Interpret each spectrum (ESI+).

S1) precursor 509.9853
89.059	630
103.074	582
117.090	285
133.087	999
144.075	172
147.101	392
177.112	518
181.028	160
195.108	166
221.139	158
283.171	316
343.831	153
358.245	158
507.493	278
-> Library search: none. Formula: undetermined. Fragments with one fitting formula: 144.075 C5H10N3O2+, 89.059 C4H9O2+. RT = 3.6 min

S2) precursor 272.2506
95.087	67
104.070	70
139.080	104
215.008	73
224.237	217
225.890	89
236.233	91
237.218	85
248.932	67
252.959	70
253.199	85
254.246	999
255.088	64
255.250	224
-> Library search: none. Formula: undetermined. RT = 4.9 min

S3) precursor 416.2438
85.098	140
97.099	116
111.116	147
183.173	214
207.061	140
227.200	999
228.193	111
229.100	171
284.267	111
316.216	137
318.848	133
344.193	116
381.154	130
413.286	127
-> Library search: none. Formula: undetermined. Fragments with one fitting formula: 111.116 C8H15+, 97.099 C7H13+. RT = 6.6 min

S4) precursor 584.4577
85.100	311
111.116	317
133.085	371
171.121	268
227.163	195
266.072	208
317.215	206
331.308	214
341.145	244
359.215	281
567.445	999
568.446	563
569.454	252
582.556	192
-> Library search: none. Formula: undetermined. Fragments with one fitting formula: 111.116 C8H15+, 85.100 C6H13+. RT = 7.3 min

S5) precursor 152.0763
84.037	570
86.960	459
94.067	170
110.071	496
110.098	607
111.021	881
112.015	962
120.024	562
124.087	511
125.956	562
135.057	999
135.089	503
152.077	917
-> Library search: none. Formula: undetermined. RT = 9.2 min

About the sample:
Organism or sample type: Homo sapiens
Mass spectrometer: maXis
Extract: ethanol-water 1:1
Material: facial skin swab
Method: C18 reverse phase, ESI positive, maXis
Clinical group: healthy
Dataset: Shiseido skin samples
Keywords: skin, beauty products
